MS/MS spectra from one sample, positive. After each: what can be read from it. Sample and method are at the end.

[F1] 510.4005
**Dominant (over 70%)** 255.232 [C16H31O2+]
**Minor (10 to 30%)** 256.235
What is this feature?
Tentatively CCCCCCCCCCCCCC(=O)OCCOCCOCCOCCOCCOCCO or a related isomer (C26H52O8, [M+NH4]+). Class: Fatty Acyls. RT = 5.0 min.
Chance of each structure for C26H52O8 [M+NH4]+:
- CCCCCCCCCCCCCC(=O)OCCOCCOCCOCCOCCOCCO, p=0.60
- not listed, p=0.40

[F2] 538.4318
**Dominant (over 70%)** 283.263 [C18H35O2+]
**Minor (10 to 30%)** 284.267
What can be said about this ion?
Likely CCCCCCCCCCCCCCCC(=O)OCCOCCOCCOCCOCCOCCO or a close isomer (C28H56O8, [M+NH4]+). Class: Fatty Acyls. RT = 5.7 min.
Chance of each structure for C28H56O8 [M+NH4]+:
- CCCCCCCCCCCCCCCC(=O)OCCOCCOCCOCCOCCOCCO, p=0.72
- not listed, p=0.28

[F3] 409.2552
**Dominant (over 70%)** 409.255 [C21H38NaO6+ (precursor)]
**Minor (10 to 30%)** 349.234 [C19H34NaO4+ loss of C2H4O2]
**Trace (up to 10%)** 407.277	350.242	123.116 [C9H15+]	289.226	95.087	207.209	255.231 [C16H31O2+]	81.068	347.257 [C20H36NaO3+ loss of CH2O3]	109.101 [C8H13+]	256.236	179.148	227.196	291.262	231.207	82.074	191.183	277.126	209.158	84.081	149.096 [C10H13O+]	109.853	233.215	196.129	233.185	322.374
What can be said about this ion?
Ion C21H38NaO6+, likely [M+Na]+ of C21H38O6; structure open. RT = 5.1 min

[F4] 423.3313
**Dominant (over 70%)** 89.059 [C4H9O2+]
**Major (30 to 70%)** 133.086 [C6H13O3+]	283.168
**Minor (10 to 30%)** 239.160	85.100 [C6H13+]	177.108	257.176	195.124	90.063	110.108	416.180
**Trace (up to 10%)** 111.115	109.097	173.128	209.010	379.291	421.252	227.196	97.102	361.225	122.104	126.023	141.159	284.178	295.014	199.170	242.284	205.118
Best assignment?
Ion C22H47O7+, likely [M+H]+ of C22H46O7; structure open. Class: Organooxygen compounds. RT = 3.9 min.
Chance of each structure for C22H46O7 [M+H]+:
- CCCCCCCCCCOCCOCCOCCOCCOCCOCCO, p=0.39
- OCCCCCCCCCCCCOCCOCCOCCOCCOCCO, p=0.05
- not listed, p=0.56

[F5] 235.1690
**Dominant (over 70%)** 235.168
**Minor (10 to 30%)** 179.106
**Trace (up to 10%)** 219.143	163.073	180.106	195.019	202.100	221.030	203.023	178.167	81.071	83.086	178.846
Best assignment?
Ion C15H23O2+, likely [M+H]+ of C15H22O2; structure open. RT = 4.6 min

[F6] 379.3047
**Dominant (over 70%)** 89.059 [C4H9O2+]	133.085 [C6H13O3+]
**Major (30 to 70%)** 239.147 [C10H23O6+]	85.101 [C6H13+]	379.307 [C20H43O6+ (precursor)]
**Minor (10 to 30%)** 229.213	141.164 [C10H21+]	185.190 [C12H25O+]	195.124
**Trace (up to 10%)** 83.086 [C6H11+]	130.078	151.096 [C6H15O4+]	88.049	335.273	177.116	101.064	377.745	104.059	126.089	132.086	240.157	178.110	219.206	90.060	99.049	221.135	92.064	296.032
Which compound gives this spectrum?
Ion C20H43O6+, likely [M+H]+ of C20H42O6; structure open. Class: Organooxygen compounds. RT = 4.0 min.
Chance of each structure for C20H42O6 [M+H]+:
- 2-[2-[2-[2-(2-decoxyethoxy)ethoxy]ethoxy]ethoxy]ethanol, CCCCCCCCCCOCCOCCOCCOCCOCCO, p=0.30
- CCCCCCCCC(C)OCCOCCOCCOCCOCCO, p=0.17
- CCCCCCC(C)CCOCCOCCOCCOCCOCCO, p=0.04
- not listed, p=0.49

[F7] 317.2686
**Dominant (over 70%)** 255.232 [C16H31O2+ loss of C2H6O2]
**Minor (10 to 30%)** 256.237	211.206 [C14H27O+]
**Trace (up to 10%)** 95.085 [C7H11+]
Annotation?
Likely 2-(2-hydroxyethoxy)ethyl tetradecanoate, CCCCCCCCCCCCCC(=O)OCCOCCO or a close isomer (C18H36O4, [M+H]+). Class: Fatty Acyls. RT = 5.4 min.
Chance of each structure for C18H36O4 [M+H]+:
- 2-(2-hydroxyethoxy)ethyl tetradecanoate, CCCCCCCCCCCCCC(=O)OCCOCCO, p=0.73
- not listed, p=0.27

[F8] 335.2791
**Dominant (over 70%)** 89.059
**Major (30 to 70%)** 195.122 [C8H19O5+]	133.085
**Minor (10 to 30%)** 85.100 [C6H13+]	335.283	177.116	107.067	151.099	229.215 [C14H29O2+]	196.125
**Trace (up to 10%)** 141.163 [C10H21+]	88.046	134.089	333.204	106.965	238.874	81.070 [C6H9+]	99.117 [C7H15+]	107.034 [C3H7O4+]	185.182	291.249	326.371
Best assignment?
Tentatively 2-[2-[2-(2-decoxyethoxy)ethoxy]ethoxy]ethanol, CCCCCCCCCCOCCOCCOCCOCCO or a related isomer (C18H38O5, [M+H]+). Class: Organooxygen compounds. RT = 4.1 min.
Chance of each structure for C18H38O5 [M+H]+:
- 2-[2-[2-(2-decoxyethoxy)ethoxy]ethoxy]ethanol, CCCCCCCCCCOCCOCCOCCOCCO, p=0.53
- 2-[2-[2-[2-(3-methylnonoxy)ethoxy]ethoxy]ethoxy]ethanol, CCCCCCC(C)CCOCCOCCOCCOCCO, p=0.06
- 2-[2-[2-[2-(2-methylnonoxy)ethoxy]ethoxy]ethoxy]ethanol, CCCCCCCC(C)COCCOCCOCCOCCO, p=0.03
- not listed, p=0.38

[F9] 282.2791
**Dominant (over 70%)** 282.279 [C18H36NO+ (precursor)]
**Minor (10 to 30%)** 247.245	265.251 [C18H33O+ loss of NH3]	111.116 [C8H15+]	83.085 [C6H11+]	97.101 [C7H13+]
**Trace (up to 10%)** 135.116 [C10H15+]	114.090 [C6H12NO+]	128.107 [C7H14NO+]	95.086 [C7H11+]	100.074	81.070 [C6H9+]	156.137 [C9H18NO+]	170.154 [C10H20NO+]	163.146	149.134	266.256	177.164	121.099	123.116 [C9H15+]	142.124	111.079	125.133 [C9H17+]	109.101 [C8H13+]	248.246	84.092	85.102	125.097
Which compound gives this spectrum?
Ion formula C18H36NO+; adduct and structure open. Class: Fatty Acyls. RT = 5.9 min

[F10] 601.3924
**Dominant (over 70%)** 601.392 [C30H58NaO10+ (precursor)]
**Trace (up to 10%)** 363.162	543.386	311.294 [C20H39O2+]	544.395	345.150 [C14H26NaO8+]	319.134 [C12H24NaO8+]	283.261 [C18H35O2+]	284.265	598.383	557.372	275.111	364.161	231.080	133.085
Annotation?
Likely CCCCCCCCCCCCCCCC(=O)OCCOCCOCCOCCOCCOCCOCC(=O)O or a close isomer (C30H58O10, [M+Na]+). RT = 5.7 min.
Chance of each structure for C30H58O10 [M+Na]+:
- CCCCCCCCCCCCCCCC(=O)OCCOCCOCCOCCOCCOCCOCC(=O)O, p=0.73
- not listed, p=0.27

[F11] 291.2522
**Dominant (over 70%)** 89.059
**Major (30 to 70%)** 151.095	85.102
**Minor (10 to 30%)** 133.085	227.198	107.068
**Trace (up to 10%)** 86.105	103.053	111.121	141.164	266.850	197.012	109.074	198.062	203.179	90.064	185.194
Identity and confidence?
Ion formula C16H35O4+; adduct and structure open. This scan alone may not settle the call. RT = 4.1 min

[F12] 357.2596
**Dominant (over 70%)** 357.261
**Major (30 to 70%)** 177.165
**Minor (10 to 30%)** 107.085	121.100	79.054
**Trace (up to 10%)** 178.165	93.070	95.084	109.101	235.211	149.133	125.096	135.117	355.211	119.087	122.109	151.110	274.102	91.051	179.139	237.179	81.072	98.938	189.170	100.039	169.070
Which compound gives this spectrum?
Fragments with one fitting formula: 149.133 C11H17+, 135.117 C10H15+, 125.096 C8H13O+, 109.101 C8H13+, 107.085 C8H11+, 95.084 C7H11+, 93.070 C7H9+, 79.054 C6H7+. RT = 4.0 min

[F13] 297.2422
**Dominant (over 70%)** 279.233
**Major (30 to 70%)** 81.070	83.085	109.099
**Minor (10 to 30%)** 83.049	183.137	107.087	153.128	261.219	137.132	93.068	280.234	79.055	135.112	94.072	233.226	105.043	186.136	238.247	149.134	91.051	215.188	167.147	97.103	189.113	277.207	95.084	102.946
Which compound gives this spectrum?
Ion formula C18H33O3+; adduct and structure open. RT = 4.8 min

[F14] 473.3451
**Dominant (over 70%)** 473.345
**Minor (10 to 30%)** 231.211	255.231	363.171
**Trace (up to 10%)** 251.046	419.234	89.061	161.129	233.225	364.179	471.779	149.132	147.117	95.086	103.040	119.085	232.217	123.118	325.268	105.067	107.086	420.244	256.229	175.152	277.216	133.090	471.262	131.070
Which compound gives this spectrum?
Fragments with one fitting formula: 149.132 C11H17+, 147.117 C11H15+, 119.085 C9H11+, 107.086 C8H11+, 95.086 C7H11+. RT = 4.7 min

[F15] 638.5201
**Dominant (over 70%)** 311.295 [C20H39O2+]	638.520 [C34H72NO9+ (precursor)]
**Minor (10 to 30%)** 593.464 [C32H65O9+ loss of C2H7N]	312.297
**Trace (up to 10%)** 199.170 [C12H23O2+]	133.085
Annotation?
Likely CCCCCCCCCCCCCCCCCC(=O)OCCOCCOCCOCCOCCOCCOCCOCC or a close isomer (C34H68O9, [M+NH4]+). Class: Fatty Acyls. RT = 6.3 min.
Chance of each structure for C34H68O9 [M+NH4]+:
- CCCCCCCCCCCCCCCCCC(=O)OCCOCCOCCOCCOCCOCCOCCOCC, p=0.73
- not listed, p=0.27

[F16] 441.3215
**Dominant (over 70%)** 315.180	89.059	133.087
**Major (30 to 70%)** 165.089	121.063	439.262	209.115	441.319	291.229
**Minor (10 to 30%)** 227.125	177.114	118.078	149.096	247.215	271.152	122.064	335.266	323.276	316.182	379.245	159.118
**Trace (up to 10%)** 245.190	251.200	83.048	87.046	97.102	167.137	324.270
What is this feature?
Tentative composition C25H45O6+. This scan alone may not settle the call. RT = 4.6 min

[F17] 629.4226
**Dominant (over 70%)** 629.422 [C32H62NaO10+ (precursor)]
**Trace (up to 10%)** 571.418	319.136	363.163	231.082 [C8H16NaO6+]	311.294 [C20H39O2+]	345.147	585.398	320.142	275.109 [C10H20NaO7+]	541.365	497.334 [C24H49O10+]	626.466
Best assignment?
Tentatively CCCCCCCCCCCCCCCCCC(=O)OCCOCCOCCOCCOCCOCCOCC(=O)O or a related isomer (C32H62O10, [M+Na]+). RT = 6.3 min.
Chance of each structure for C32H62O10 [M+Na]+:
- CCCCCCCCCCCCCCCCCC(=O)OCCOCCOCCOCCOCCOCCOCC(=O)O, p=0.61
- polysorbate 60, CCCCCCCCCCCCCCCCCC(=O)OCCOCC(OCCO)C1OCC(OCCO)C1OCCO, p=0.05
- not listed, p=0.34

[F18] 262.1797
**Dominant (over 70%)** 262.180 [C16H24NO2+ (precursor)]
**Major (30 to 70%)** 244.169 [C16H22NO+ loss of H2O]	229.147
**Trace (up to 10%)** 245.173	173.078	214.120	111.080 [C7H11O+]	201.115	131.088	187.150	205.141	160.079	115.059	130.078	230.152	243.209	150.111	177.102	228.892
What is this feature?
Ion C16H24NO2+, likely [M+H]+ of C16H23NO2; structure open. This scan alone may not settle the call. RT = 4.0 min

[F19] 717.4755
**Dominant (over 70%)** 717.476 [C36H70NaO12+ (precursor)]
**Trace (up to 10%)** 659.476	407.189	312.296	311.292 [C20H39O2+]	275.112 [C12H19O7+]	227.199 [C14H27O2+]	319.136 [C12H24NaO8+]	715.459	433.208	714.528	171.138 [C10H19O2+]	451.212 [C18H36NaO11+]	497.354	313.305	363.169
Identity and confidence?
Ion formula C36H70NaO12+; adduct and structure open. This scan alone may not settle the call. RT = 6.2 min

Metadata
Organism or sample type: Homo sapiens
Mass spectrometer: maXis
Preparation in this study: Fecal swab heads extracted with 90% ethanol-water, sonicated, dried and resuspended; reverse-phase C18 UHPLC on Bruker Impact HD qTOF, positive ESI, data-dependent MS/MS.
This injection: material: feces (swab extract); extract: 90% ethanol-water
Study: AMG Veg 500 09222016
Keywords: fecal, American Gut, plant eaters
Accession: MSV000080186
